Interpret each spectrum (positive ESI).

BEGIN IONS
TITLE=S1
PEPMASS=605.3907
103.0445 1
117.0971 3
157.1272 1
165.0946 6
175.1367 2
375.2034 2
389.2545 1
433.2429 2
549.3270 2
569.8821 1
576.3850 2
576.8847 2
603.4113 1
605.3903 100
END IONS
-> Losses from the precursor: C4H8 to 549.3270. No confident formula. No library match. Observed at 7.8 min.

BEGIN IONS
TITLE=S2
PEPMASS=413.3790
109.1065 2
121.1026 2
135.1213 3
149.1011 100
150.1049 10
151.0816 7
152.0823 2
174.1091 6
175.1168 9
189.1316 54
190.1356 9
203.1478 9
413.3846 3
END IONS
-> Ion formula probably C29H49O+. A better scan would help confirm this. Much of the strong signal is not assigned to this ion. Observed at 8.0 min.

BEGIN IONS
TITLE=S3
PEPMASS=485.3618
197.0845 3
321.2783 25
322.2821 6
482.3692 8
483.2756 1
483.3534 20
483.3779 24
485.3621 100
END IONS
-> The ion is C29H50NaO4+. Another ion of the same compound would help confirm this. Observed at 8.1 min.

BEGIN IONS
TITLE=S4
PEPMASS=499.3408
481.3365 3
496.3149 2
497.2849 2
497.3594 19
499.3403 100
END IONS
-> Ion formula probably C29H48NaO5+. Observed at 8.1 min.

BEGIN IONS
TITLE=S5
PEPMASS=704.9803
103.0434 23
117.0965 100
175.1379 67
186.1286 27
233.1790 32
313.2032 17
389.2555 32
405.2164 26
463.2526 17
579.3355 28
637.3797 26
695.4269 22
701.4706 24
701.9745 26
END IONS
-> Ranked ion formulas (unconfirmed): C18H21BrF2KN4O16+ (score 1.00, explains 45%). The first would be C18H21BrF2N4O16 as [M+K]+. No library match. Observed at 8.1 min.

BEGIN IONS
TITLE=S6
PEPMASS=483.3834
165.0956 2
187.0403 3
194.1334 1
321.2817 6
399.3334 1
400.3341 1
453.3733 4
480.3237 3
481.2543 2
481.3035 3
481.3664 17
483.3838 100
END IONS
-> Ion formula probably C30H52NaO3+. A better scan would help confirm this. Observed at 8.1 min.

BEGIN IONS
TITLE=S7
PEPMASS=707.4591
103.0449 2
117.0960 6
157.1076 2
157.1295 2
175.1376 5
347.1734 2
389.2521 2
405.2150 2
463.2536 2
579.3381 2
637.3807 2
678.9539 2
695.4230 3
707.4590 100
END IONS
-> Ion formula probably C34H68NaO13+. A better scan would help confirm this. Observed at 8.1 min.

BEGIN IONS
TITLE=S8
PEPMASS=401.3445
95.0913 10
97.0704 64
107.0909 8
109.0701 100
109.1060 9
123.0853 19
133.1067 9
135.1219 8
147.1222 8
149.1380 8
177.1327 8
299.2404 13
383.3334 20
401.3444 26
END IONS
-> C27H45O2+; most likely C27H44O2 as [M+H]+. No structure assigned. Much of the strong signal is not assigned to this ion. Observed at 8.2 min.

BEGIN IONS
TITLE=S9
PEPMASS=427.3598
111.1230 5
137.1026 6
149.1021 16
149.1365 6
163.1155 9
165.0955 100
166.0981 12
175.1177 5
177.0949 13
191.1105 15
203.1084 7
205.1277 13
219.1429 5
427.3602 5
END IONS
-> Ion formula probably C29H47O2+. A better scan would help confirm this. Much of the strong signal is not assigned to this ion. Observed at 8.3 min.

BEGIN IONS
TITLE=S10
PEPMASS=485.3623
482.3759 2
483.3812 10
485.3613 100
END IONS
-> The ion is C29H50NaO4+. Another ion of the same compound would help confirm this. Observed at 8.3 min.

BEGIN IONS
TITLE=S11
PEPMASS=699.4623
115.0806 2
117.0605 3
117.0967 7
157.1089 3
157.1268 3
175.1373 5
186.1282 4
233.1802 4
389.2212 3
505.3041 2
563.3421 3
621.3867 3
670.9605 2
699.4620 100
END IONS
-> No confident formula. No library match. Observed at 8.6 min.

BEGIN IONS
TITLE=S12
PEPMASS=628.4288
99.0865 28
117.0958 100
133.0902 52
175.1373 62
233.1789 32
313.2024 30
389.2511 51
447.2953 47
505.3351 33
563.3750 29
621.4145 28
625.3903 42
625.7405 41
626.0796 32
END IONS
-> Reads as siloxane background ion. A better scan would help confirm this. Observed at 9.0 min.

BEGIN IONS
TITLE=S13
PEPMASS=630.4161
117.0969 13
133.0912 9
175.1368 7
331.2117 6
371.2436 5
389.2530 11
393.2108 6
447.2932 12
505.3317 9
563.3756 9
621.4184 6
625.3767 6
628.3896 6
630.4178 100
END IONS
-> Reads as siloxane background ion. A better scan would help confirm this. Observed at 9.0 min.

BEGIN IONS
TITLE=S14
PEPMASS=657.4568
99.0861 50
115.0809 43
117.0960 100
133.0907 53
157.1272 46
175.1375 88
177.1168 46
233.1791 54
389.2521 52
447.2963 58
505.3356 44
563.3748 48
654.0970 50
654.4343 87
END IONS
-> Ion formula probably C34H66NaO10+. The call may need more than this one scan. Much of the strong signal is not assigned to this ion. Observed at 9.5 min.

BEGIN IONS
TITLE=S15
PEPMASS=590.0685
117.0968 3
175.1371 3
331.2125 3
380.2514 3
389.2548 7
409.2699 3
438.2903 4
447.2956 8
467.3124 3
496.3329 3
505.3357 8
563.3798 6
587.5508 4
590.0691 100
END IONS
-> Reads as inorganic or metal-containing ion. A better scan would help confirm this. Observed at 10.0 min.

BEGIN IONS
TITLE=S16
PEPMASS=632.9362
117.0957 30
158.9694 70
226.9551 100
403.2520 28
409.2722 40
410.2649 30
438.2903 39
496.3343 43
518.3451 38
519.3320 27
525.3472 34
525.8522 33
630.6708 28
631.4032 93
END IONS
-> Reads as inorganic or metal-containing ion. A better scan would help confirm this. Observed at 11.9 min.

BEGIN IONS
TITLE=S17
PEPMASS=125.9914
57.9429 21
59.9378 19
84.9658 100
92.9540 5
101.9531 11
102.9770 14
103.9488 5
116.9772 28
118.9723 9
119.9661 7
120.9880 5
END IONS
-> Reads as inorganic or metal-containing ion. Observed at 12.4 min.

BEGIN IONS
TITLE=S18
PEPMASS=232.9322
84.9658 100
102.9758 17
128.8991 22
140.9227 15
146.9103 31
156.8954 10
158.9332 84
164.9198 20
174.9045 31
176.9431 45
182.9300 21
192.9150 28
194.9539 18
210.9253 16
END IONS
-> Reads as inorganic or metal-containing ion. Observed at 12.5 min.

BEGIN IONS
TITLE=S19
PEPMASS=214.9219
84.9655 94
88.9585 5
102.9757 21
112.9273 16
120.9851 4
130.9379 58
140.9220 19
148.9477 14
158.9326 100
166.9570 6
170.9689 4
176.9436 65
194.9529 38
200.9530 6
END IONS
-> Reads as inorganic or metal-containing ion. Observed at 12.5 min.

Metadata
Sample origin: Mus musculus
Mass spectrometer: impact
Run details: extract: 50% methanol; health: healthy; infection phase: post; latitude and longitude as deposited: 32.84 N, 117.26 W; method: LC-MS C18 positive ESI, maXis Impact; time: day 14 post-infection; material: feces; treatment: uninfected control
